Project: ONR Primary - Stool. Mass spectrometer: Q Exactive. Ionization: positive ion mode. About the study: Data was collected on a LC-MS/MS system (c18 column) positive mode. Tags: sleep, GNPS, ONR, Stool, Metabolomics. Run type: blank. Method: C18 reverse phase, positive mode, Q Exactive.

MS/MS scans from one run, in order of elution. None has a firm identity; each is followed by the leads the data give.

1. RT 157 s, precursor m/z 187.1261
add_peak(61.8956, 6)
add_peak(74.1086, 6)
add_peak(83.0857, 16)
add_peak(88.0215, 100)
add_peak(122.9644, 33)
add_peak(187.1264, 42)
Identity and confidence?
[M+H]+ of C9H18N2S; a weak lead is 3-cyclohexyl-1,1-dimethylthiourea, CN(C)C(=S)NC1CCCCC1 or something close to it.
Peak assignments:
m/z 83.0857 C6H11+ (loss of C3H8N2S)
m/z 88.0215 C3H6NS+ (loss of C6H13N)
m/z 187.1264 C9H19N2S+ precursor
Possible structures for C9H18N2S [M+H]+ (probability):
3-cyclohexyl-1,1-dimethylthiourea, CN(C)C(=S)NC1CCCCC1 0.44
none of these 0.56

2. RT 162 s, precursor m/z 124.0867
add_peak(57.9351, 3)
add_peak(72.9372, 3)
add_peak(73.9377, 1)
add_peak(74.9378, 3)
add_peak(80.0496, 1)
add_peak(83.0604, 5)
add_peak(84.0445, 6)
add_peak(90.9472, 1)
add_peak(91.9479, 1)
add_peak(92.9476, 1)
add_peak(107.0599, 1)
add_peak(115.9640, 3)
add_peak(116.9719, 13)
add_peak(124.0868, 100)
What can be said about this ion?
Best ion formula, uncertain: C6H10N3+.

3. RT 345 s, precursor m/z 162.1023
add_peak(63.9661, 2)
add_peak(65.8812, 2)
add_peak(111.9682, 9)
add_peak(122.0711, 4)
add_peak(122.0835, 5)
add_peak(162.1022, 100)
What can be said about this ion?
Best ion formula, uncertain: C9H12N3+.

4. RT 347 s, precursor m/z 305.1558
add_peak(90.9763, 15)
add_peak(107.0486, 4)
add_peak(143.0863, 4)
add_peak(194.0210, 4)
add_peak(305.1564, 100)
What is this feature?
The ion is C12H26NaO7+. This ion alone may not settle the call.

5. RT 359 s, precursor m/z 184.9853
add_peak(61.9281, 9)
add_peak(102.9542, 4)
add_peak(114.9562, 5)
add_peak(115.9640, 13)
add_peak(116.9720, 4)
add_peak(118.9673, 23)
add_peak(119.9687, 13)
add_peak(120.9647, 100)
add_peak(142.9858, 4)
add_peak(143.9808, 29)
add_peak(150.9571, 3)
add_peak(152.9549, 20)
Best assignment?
Reads as inorganic or metal-containing ion.

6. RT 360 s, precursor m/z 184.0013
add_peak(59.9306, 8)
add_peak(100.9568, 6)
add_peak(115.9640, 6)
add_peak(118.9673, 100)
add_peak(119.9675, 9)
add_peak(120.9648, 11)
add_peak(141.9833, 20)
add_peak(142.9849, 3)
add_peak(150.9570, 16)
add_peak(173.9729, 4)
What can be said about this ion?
Reads as inorganic or metal-containing ion.

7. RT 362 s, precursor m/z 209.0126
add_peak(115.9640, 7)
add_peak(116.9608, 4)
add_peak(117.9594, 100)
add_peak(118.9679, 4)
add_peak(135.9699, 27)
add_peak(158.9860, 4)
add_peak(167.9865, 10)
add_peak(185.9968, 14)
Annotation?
Reads as inorganic or metal-containing ion.

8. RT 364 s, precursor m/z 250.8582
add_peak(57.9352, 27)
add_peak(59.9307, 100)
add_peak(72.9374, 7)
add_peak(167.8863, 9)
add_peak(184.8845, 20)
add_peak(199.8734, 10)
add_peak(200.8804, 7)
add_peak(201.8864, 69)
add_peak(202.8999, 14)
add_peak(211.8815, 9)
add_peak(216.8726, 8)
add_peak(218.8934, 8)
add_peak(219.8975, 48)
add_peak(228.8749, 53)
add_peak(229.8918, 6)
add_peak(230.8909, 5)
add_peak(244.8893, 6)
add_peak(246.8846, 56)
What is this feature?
Reads as inorganic or metal-containing ion.

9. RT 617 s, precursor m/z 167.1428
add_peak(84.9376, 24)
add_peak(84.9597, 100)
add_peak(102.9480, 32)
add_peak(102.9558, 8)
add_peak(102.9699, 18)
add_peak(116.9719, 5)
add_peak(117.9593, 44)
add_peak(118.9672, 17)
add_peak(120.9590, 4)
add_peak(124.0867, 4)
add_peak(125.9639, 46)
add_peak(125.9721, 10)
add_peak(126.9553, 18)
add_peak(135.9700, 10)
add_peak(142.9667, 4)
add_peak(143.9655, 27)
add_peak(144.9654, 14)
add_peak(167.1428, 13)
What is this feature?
Reads as inorganic or metal-containing ion.

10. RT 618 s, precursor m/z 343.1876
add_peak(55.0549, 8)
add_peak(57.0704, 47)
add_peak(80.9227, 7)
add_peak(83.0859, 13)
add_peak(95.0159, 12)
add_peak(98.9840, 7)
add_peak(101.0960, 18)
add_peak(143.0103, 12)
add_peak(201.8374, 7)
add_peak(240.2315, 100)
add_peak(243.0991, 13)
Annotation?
Best ion formula, uncertain: C14H32O7P+.

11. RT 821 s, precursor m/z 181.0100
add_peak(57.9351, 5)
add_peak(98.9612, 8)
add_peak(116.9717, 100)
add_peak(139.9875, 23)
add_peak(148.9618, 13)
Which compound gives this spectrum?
Reads as inorganic or metal-containing ion.

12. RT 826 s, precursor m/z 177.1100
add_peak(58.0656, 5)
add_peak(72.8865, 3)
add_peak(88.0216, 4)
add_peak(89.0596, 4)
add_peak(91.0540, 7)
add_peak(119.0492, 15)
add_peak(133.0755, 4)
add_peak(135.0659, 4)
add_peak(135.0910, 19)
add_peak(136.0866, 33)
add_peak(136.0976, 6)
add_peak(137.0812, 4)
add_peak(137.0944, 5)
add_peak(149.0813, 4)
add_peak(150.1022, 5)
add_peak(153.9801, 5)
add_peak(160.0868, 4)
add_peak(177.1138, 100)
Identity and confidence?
No formula scored well. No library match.

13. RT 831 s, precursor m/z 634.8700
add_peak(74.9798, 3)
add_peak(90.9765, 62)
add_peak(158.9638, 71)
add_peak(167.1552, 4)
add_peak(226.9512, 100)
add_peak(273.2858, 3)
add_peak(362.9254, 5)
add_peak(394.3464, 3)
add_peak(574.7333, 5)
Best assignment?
Reads as inorganic or metal-containing ion.

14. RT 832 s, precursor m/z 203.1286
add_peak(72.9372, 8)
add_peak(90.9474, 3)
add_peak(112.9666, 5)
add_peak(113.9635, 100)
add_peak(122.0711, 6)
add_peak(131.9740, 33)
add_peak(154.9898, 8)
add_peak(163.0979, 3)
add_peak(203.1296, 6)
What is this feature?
Best ion formula, uncertain: C11H15N4+. A better scan would help confirm this. Some main peaks are unassigned, so the spectrum may be mixed.

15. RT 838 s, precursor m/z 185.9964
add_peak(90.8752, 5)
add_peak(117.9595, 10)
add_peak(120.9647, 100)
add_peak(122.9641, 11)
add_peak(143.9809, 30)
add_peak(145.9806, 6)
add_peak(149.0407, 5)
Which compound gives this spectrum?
Reads as inorganic or metal-containing ion.

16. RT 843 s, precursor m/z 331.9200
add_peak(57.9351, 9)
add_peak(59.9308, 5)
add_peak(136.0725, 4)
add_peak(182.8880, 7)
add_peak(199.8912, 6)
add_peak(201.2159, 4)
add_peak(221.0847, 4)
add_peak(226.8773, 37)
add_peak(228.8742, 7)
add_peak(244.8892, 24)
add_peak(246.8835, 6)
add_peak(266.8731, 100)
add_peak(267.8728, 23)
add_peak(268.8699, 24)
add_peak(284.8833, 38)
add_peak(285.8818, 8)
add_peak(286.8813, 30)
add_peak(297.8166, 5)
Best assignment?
Reads as inorganic or metal-containing ion.

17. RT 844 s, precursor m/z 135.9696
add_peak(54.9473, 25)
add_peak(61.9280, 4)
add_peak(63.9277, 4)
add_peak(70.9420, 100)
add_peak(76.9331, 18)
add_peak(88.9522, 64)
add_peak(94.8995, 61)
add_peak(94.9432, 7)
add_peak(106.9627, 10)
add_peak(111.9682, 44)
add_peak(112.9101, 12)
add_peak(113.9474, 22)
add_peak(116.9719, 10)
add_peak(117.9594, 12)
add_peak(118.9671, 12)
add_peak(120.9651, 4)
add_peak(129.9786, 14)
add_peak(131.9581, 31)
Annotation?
Reads as inorganic or metal-containing ion.

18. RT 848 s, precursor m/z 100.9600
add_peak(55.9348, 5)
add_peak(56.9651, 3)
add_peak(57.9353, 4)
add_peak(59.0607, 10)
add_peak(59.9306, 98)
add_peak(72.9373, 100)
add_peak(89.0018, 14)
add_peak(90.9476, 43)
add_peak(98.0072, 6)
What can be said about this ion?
Reads as inorganic or metal-containing ion.
